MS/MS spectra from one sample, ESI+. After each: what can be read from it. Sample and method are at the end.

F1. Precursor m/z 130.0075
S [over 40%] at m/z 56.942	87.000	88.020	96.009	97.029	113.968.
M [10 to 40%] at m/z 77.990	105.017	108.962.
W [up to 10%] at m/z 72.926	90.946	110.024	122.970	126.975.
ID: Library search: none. Formula: undetermined. Retention time: 3.1 min.

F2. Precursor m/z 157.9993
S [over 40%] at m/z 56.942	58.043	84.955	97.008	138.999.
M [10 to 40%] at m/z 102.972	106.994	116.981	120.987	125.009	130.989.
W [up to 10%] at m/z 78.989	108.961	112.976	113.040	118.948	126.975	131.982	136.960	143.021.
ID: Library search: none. Formula: undetermined. Neutral losses: HCN to 130.989. Retention time: 3.3 min.

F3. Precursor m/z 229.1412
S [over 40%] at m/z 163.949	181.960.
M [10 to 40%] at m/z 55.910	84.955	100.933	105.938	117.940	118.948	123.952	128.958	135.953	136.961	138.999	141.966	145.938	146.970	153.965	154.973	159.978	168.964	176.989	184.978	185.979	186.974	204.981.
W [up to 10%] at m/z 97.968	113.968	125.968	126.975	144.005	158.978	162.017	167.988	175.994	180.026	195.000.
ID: Reads as inorganic or metal-containing ion. This scan alone may not settle the call. Confidence 0.54. Retention time: 5.9 min.

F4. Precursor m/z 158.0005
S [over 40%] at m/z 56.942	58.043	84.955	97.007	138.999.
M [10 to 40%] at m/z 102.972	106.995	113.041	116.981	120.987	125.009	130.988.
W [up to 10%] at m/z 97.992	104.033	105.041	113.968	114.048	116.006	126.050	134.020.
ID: Reads as calcium adduct ion (CaC6H7ONa+). This scan alone may not settle the call. Confidence 0.82. Retention time: 3.9 min.

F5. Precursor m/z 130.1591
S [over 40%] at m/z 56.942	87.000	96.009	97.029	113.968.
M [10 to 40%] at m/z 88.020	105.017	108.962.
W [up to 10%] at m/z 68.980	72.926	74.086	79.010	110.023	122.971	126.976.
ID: Ion formula probably C8H20N+. The call may need more than this one scan. Some main peaks are unassigned, so the spectrum may be mixed. Retention time: 2.5 min.

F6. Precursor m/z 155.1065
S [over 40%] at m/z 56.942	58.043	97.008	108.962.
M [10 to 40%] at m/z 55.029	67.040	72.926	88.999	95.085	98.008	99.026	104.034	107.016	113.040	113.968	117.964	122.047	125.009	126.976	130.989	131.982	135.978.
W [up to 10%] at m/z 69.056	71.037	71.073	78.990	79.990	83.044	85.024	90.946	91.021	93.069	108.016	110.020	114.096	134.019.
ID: Ion formula probably C9H15O2+. This scan alone may not settle the call. Some main peaks are unassigned, so the spectrum may be mixed. Retention time: 6.6 min.

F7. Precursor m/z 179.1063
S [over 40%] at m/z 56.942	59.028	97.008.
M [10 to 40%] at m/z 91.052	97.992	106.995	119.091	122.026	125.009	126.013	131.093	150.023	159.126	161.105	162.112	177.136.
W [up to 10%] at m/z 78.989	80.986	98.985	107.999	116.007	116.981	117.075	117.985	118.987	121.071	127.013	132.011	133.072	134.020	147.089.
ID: Composition C11H15O2+; not identified further. This scan alone may not settle the call. Some main peaks are unassigned, so the spectrum may be mixed. Retention time: 5.9 min.

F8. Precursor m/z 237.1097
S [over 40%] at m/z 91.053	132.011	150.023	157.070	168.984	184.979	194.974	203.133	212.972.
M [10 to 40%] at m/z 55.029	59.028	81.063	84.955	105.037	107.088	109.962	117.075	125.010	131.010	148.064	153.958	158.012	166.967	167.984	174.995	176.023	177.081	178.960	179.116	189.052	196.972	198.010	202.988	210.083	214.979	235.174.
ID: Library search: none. Formula: undetermined. Neutral losses: C6H10O4 to 91.053. Fragments with one fitting formula: 55.029 C2H3N2+. Retention time: 7.0 min.

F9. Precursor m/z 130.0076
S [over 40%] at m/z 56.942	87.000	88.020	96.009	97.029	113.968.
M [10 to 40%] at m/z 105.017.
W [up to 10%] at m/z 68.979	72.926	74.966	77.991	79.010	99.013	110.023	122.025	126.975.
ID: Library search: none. Formula: undetermined. Retention time: 4.0 min.

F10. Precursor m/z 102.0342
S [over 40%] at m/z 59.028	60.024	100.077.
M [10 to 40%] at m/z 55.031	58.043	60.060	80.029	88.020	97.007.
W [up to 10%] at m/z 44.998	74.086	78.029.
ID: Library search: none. Formula: undetermined. Neutral losses: C2H2O to 60.024, HNCO to 59.028. Retention time: 4.7 min.

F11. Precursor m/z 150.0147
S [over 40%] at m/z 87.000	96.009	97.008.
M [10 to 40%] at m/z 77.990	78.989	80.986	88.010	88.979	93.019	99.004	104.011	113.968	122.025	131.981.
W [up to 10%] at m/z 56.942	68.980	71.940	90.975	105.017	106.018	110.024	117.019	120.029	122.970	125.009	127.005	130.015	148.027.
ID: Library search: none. Formula: undetermined. Neutral losses: CH2O2 to 104.011. Fragments with one fitting formula: 110.024 C5H4NO2+, 105.017 C3H5O4+. Retention time: 5.0 min.

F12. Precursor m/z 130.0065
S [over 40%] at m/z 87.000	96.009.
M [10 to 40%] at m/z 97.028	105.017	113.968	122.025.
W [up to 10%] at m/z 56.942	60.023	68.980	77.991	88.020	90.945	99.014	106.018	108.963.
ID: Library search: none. Formula: undetermined. Neutral losses: HNCO to 87.000. Retention time: 6.4 min.

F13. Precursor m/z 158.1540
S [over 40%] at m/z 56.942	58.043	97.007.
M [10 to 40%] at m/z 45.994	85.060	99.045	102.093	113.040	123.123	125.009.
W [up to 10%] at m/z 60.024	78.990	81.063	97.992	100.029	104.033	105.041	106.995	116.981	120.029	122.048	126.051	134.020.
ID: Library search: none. Formula: undetermined. Neutral losses: C4H8 to 102.093. Retention time: 7.2 min.

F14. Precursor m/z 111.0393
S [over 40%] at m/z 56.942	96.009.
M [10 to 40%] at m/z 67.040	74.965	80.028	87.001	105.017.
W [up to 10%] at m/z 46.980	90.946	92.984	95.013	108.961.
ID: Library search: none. Formula: undetermined. Retention time: 5.5 min.

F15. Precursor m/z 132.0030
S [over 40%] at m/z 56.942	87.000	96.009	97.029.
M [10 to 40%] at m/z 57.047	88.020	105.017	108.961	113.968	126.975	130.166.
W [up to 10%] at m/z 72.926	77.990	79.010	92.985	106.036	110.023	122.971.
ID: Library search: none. Formula: undetermined. Retention time: 2.7 min.

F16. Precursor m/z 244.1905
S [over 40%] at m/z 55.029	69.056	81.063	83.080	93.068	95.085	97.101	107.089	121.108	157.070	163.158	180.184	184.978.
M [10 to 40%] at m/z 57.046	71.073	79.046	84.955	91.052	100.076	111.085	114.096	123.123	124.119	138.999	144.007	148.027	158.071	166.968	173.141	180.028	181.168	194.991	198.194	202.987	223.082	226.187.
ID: Ion C13H26NO3+, likely [M+H]+ of C13H25NO3; structure open. Some main peaks are unassigned, so the spectrum may be mixed. Retention time: 6.9 min.

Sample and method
Source: Taonia atomaria
MS platform: LCMS-qTOF
Preparation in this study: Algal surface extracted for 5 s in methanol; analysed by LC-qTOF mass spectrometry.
Material: algal surface extract
Extract: methanol, 5 s surface dip
Dataset: Taonia atomaria EMPREINTES project
Keywords: Seaweed Surface Metabolomics
